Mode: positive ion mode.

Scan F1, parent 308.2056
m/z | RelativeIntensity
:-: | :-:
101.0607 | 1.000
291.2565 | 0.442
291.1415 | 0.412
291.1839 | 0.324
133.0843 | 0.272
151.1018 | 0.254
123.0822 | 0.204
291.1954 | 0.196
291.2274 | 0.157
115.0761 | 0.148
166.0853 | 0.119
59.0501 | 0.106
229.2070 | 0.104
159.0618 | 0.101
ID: Fragments with one fitting formula: 115.0761 C6H11O2+. Retention time: 4.6 min.

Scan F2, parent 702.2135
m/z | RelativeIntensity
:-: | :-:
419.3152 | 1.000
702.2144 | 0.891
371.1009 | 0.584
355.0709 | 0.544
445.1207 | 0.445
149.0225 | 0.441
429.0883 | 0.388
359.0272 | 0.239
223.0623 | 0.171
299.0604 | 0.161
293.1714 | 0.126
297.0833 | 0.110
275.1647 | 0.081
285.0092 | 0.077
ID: Reads as siloxane background ion. Estimated probability 0.95. Retention time: 4.8 min.

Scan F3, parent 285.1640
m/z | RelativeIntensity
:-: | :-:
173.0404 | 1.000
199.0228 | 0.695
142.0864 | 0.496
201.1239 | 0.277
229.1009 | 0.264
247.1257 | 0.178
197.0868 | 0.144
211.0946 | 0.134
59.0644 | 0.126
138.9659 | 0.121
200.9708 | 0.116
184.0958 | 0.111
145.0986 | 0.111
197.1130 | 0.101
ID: Mass differences fit C4H8 to 229.1009. Fragments with one fitting formula: 142.0864 C7H12NO2+. Retention time: 4.8 min.

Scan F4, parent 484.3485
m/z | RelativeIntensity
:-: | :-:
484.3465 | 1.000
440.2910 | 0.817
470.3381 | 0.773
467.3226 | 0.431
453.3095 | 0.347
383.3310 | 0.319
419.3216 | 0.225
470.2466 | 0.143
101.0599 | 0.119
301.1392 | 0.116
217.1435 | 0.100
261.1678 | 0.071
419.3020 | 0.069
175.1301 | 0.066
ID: Mass differences fit NH3 to 467.3226. Fragments with one fitting formula: 101.0599 C5H9O2+. Retention time: 4.6 min.

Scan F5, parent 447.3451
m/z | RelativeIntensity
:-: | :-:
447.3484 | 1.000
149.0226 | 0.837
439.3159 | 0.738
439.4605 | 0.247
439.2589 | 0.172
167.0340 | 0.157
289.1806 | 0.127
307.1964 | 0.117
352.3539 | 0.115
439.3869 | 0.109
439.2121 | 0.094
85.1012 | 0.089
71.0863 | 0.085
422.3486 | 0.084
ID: Tentative composition C28H47O4+. Retention time: 5.3 min.

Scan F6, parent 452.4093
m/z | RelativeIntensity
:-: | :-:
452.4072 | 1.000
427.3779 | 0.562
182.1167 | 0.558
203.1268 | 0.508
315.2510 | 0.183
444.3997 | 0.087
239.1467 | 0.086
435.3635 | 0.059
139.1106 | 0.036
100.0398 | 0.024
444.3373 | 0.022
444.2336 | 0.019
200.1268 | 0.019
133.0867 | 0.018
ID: Tentative composition C28H54NO3+. This scan alone may not settle the call. Retention time: 5.5 min.

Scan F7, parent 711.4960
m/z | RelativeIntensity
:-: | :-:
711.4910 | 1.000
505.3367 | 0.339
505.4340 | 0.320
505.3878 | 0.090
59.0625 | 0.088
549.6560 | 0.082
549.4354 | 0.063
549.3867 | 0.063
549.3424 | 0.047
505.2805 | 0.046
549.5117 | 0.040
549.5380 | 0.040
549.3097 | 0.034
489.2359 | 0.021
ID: Tentative composition C42H67N2O7+. This ion alone may not settle the call. Estimated probability 0.75. Retention time: 5.4 min.

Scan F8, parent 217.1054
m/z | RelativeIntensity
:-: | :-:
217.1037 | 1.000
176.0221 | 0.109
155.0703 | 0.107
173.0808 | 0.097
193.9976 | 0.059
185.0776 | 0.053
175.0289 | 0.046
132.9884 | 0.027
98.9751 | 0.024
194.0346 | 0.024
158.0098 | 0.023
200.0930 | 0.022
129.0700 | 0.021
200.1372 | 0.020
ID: Fragments with one fitting formula: 155.0703 C8H11O3+, 129.0700 C10H9+. Retention time: 4.7 min.

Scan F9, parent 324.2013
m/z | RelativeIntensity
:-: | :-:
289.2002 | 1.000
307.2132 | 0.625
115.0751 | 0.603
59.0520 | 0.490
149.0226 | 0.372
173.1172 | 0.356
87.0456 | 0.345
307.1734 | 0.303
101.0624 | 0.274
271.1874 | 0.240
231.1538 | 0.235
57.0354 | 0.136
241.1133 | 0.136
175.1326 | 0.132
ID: Tentative composition C14H30NO7+. The call may need more than this one scan. Retention time: 4.7 min.

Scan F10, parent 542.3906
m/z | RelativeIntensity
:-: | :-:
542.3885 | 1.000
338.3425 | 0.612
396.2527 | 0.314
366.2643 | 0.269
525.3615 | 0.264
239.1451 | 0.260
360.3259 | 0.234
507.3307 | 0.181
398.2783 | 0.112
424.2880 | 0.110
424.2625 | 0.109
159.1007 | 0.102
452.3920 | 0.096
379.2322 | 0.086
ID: Mass differences fit NH3 to 525.3615. Retention time: 4.5 min.

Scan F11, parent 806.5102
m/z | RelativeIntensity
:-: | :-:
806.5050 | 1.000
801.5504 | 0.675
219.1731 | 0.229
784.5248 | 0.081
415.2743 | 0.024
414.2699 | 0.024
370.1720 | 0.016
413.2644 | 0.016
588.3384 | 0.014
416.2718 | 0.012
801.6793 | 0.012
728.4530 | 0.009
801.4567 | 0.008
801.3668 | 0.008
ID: Tentative composition C48H69N3NaO6+. Retention time: 5.7 min.

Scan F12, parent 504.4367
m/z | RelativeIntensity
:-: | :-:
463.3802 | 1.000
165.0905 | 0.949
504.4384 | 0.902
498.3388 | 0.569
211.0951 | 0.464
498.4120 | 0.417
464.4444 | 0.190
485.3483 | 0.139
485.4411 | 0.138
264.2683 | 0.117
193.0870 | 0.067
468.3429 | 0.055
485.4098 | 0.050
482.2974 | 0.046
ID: Tentative composition C30H59NNaO3+. This ion alone may not settle the call. Retention time: 5.5 min.

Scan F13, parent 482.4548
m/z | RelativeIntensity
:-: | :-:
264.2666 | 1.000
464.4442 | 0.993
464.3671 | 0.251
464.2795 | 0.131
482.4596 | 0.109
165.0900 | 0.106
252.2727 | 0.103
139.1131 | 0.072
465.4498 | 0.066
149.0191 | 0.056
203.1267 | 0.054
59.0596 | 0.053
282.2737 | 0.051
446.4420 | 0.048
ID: Tentative composition C30H60NO3+. This scan alone may not settle the call. Retention time: 5.5 min.

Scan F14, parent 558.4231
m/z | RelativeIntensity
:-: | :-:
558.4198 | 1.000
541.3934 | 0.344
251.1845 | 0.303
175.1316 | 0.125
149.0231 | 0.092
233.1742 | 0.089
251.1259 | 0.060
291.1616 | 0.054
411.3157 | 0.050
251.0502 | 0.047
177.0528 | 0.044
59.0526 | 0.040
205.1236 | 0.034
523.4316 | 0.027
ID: Unassigned. Retention time: 4.6 min.

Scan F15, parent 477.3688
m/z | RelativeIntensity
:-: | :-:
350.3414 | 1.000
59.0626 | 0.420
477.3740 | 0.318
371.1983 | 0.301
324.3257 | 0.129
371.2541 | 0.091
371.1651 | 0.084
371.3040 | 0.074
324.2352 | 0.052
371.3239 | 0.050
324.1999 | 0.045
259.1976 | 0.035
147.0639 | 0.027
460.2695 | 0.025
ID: Tentative composition C28H49N2O4+. Estimated probability 0.57. Retention time: 4.7 min.

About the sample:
Organism or sample type: Mus musculus
Sample: material: lipid standards; run type: standard; method: QTOF positive mode
Data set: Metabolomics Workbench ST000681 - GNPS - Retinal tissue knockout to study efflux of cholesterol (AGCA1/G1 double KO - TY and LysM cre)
Tags: Metabolomics Workbench, ST000681, MS analysis
